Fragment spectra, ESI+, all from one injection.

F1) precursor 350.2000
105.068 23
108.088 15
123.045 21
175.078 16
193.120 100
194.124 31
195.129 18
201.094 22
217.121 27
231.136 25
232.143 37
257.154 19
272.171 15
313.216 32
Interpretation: Small ions: 123.045 C7H7O2+. RT = 9.3 min

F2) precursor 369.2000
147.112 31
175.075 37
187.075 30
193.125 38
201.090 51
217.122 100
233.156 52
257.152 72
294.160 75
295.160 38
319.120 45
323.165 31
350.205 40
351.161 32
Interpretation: Small ions: 147.112 C6H15N2O2+. RT = 9.3 min

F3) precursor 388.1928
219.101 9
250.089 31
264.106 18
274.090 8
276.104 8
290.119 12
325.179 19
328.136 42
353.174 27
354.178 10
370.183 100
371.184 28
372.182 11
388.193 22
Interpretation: Best ion formula, uncertain: C22H30NO3S+. Estimated probability 0.64. RT = 9.6 min.
Fragment ions: 388.193: C22H30NO3S+ (precursor); 370.183: C22H28NO2S+ (H2O lost); 328.136: C19H22NO2S+ (C3H8O lost); 325.179: C21H25O3+ (CH5NS lost); 290.119: C16H20NO2S+ (C6H10O lost); 276.104: C15H18NO2S+; 274.090: C15H16NO2S+; 264.106: C14H18NO2S+; 250.089: C13H16NO2S+; 219.101: C13H15O3+

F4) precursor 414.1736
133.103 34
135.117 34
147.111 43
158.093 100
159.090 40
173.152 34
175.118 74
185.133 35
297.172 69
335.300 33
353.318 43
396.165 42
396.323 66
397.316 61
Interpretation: Small ions: 159.090 C10H11N2+, 135.117 C10H15+. RT = 8.8 min

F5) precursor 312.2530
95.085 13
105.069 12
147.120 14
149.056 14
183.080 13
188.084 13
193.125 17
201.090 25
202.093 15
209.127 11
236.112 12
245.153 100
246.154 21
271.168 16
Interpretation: Small ions: 105.069 C8H9+, 95.085 C7H11+. RT = 8.8 min

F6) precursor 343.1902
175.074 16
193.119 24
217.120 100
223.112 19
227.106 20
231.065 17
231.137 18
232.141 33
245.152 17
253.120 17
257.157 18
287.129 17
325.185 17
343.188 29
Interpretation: Best ion formula, uncertain: C21H27O4+. RT = 8.5 min

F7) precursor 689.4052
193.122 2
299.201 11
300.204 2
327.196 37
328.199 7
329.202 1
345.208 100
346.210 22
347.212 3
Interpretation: Ion formula C42H57O8+; adduct and structure open. This ion alone may not settle the call. RT = 9.5 min

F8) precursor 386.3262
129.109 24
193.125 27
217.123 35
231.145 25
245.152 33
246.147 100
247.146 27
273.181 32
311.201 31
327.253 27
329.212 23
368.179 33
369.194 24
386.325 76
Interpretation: Precursor loses C3H9N to 327.253. RT = 8.7 min

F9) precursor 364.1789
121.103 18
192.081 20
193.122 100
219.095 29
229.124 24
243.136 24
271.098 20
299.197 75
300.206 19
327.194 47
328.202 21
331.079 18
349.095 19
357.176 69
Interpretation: Precursor loses HCl to 328.202. RT = 9.4 min

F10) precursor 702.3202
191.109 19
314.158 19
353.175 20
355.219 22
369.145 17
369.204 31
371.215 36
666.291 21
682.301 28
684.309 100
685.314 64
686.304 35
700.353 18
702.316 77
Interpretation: Precursor loses H2O to 684.309. Candidate ion formulas, none certain: C39H48N3O7S+ (score 0.09, explains 78%). RT = 8.6 min

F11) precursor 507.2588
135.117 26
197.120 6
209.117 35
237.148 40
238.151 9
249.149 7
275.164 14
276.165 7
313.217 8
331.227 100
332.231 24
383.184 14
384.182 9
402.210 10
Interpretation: C27H39O9+; most likely C27H38O9 as [M+H]+. No structure assigned. Estimated probability 0.79. RT = 9.0 min.
Fragment ions: 331.227: C21H31O3+; 313.217: C21H29O2+; 275.164: C17H23O3+; 249.149: C15H21O3+; 237.148: C14H21O3+; 209.117: C12H17O3+; 135.117: C10H15+

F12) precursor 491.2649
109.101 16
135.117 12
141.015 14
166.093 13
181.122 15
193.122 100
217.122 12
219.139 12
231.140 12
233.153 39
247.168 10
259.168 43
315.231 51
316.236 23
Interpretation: Best ion formula, uncertain: C27H39O8+. Estimated probability 0.55. RT = 9.4 min.
Fragment ions: 315.231: C21H31O2+; 259.168: C17H23O2+; 247.168: C16H23O2+; 233.153: C15H21O2+; 217.122: C14H17O2+; 193.122: C12H17O2+; 181.122: C11H17O2+; 135.117: C10H15+; 109.101: C8H13+
Structure candidates for C27H38O8 [M+H]+, most likely first: C=C(C)C1CCC(C)=CC1c1c(O)cc(CCCCC)cc1OC1OC(C(=O)O)C(O)C(O)C1O 0.39; other 0.61

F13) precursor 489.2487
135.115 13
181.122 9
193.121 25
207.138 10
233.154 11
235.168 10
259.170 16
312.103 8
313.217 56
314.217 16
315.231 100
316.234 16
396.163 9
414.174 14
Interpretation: Best ion formula, uncertain: C27H37O8+. Estimated probability 0.51. RT = 8.7 min.
Fragment ions: 315.231: C21H31O2+; 313.217: C21H29O2+; 259.170: C17H23O2+; 235.168: C15H23O2+; 233.154: C15H21O2+; 207.138: C13H19O2+; 193.121: C12H17O2+; 181.122: C11H17O2+

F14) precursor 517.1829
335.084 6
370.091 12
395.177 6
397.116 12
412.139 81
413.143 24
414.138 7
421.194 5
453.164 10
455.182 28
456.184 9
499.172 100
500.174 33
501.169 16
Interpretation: Precursor loses H2O to 499.172, CH2O2 + H2O to 453.164. RT = 9.4 min

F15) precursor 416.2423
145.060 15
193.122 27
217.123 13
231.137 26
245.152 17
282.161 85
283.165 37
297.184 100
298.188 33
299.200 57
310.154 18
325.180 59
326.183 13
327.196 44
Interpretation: Best ion formula, uncertain: C24H34NO5+. Estimated probability 0.80. RT = 8.9 min.
Fragment ions: 327.196: C21H27O3+ (C3H7NO2 lost); 325.180: C21H25O3+ (C3H9NO2 lost); 310.154: C20H22O3+•; 299.200: C20H27O2+; 297.184: C20H25O2+; 282.161: C19H22O2+•; 245.152: C16H21O2+; 231.137: C15H19O2+; 217.123: C14H17O2+; 193.122: C12H17O2+

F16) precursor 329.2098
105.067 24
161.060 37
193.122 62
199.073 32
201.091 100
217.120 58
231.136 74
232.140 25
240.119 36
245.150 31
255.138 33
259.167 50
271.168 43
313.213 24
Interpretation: Best ion formula, uncertain: C21H29O3+. RT = 9.2 min

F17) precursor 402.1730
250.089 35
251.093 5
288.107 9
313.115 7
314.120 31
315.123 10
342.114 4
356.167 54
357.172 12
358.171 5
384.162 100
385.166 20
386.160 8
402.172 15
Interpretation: Precursor loses H2O to 384.162, CH2O2 to 356.167. RT = 9.7 min

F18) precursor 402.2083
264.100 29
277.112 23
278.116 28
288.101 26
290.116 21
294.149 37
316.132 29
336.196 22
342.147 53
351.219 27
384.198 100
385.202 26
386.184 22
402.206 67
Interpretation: Precursor loses H2O to 384.198. RT = 9.0 min

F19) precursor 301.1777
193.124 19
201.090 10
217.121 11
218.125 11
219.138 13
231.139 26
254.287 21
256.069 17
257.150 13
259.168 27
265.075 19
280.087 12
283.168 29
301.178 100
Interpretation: Best ion formula, uncertain: C19H25O3+. The call may need more than this one scan. RT = 8.9 min

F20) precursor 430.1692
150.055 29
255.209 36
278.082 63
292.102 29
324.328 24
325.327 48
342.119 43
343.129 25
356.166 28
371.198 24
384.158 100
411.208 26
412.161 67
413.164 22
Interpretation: Unknown. RT = 10.1 min

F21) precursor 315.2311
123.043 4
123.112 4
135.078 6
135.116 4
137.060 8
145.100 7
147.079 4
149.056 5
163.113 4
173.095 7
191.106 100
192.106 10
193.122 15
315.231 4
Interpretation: C21H31O2+; most likely C21H30O2 as [M+H]+. No structure assigned. Likely class: Prenol lipids. Estimated probability 0.80. RT = 8.5 min.
Fragment ions: 315.231: C21H31O2+ (precursor); 193.122: C12H17O2+; 191.106: C12H15O2+; 173.095: C12H13O+; 145.100: C11H13+; 135.116: C10H15+; 123.043: C7H7O2+
Structure candidates for C21H30O2 [M+H]+, most likely first: C=CCCCc1cc(O)c(CC=C(C)CCC=C(C)C)c(O)c1 0.08; CCCC=Cc1cc(O)c(CC=C(C)CCC=C(C)C)c(O)c1 0.05; CC=CCCc1cc(O)c(CC=C(C)CCC=C(C)C)c(O)c1 0.05; delta6-Cbd, C=C(C)C1CC=C(C)CC1c1c(O)cc(CCCCC)cc1O 0.04; CCC=CCc1cc(O)c(CC=C(C)CCC=C(C)C)c(O)c1 0.03; other 0.75

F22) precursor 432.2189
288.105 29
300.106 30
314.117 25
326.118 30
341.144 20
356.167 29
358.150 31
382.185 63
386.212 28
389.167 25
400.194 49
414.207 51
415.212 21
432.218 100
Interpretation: Precursor loses H2O to 414.207, CH4O to 400.194, CH2O2 to 386.212. RT = 9.4 min

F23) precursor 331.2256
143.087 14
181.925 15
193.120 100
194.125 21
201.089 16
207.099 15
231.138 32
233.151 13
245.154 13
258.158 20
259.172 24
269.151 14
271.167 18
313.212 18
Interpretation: Best ion formula, uncertain: C21H31O3+. A better scan would help confirm this. Some main peaks are unassigned, so the spectrum may be mixed. RT = 10.0 min

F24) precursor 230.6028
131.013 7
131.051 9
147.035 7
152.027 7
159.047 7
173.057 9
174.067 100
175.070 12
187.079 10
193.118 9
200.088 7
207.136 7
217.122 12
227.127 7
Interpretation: No confident match or formula. RT = 9.5 min

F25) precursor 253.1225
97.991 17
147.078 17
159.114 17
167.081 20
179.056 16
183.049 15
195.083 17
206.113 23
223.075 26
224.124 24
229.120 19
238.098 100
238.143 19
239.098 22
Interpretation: Best ion formula, uncertain: C17H17O2+. Some main peaks are unassigned, so the spectrum may be mixed. RT = 8.5 min

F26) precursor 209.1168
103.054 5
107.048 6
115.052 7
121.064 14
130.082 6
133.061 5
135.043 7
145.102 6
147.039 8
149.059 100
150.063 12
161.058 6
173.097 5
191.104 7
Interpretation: C12H17O3+; most likely C12H16O3 as [M+H]+. No structure assigned. Estimated probability 0.80. RT = 8.5 min.
Fragment ions: 149.059: C9H9O2+ (C3H8O lost); 135.043: C8H7O2+ (C4H10O lost); 121.064: C8H9O+ (C4H8O2 lost); 107.048: C7H7O+; 103.054: C8H7+

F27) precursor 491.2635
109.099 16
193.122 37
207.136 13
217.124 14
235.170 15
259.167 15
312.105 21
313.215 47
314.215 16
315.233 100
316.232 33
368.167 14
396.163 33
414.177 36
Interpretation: Precursor loses C6H8O6 to 315.233. RT = 8.7 min

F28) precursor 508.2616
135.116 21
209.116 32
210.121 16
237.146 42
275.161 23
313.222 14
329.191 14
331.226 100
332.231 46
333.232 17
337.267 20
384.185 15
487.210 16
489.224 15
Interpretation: Best ion formula, uncertain: C27H39O9+. The selected precursor is its M+1 isotope peak. RT = 9.0 min

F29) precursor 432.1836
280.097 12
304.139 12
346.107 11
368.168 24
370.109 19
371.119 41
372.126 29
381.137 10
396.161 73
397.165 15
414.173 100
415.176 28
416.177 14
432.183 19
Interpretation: Precursor loses H2O to 414.173, 2 H2O to 396.161, CH2O2 + H2O to 368.168. RT = 8.7 min

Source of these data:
The study covers: Homo sapiens, Rattus norvegicus
Instrument: maXis
Preparation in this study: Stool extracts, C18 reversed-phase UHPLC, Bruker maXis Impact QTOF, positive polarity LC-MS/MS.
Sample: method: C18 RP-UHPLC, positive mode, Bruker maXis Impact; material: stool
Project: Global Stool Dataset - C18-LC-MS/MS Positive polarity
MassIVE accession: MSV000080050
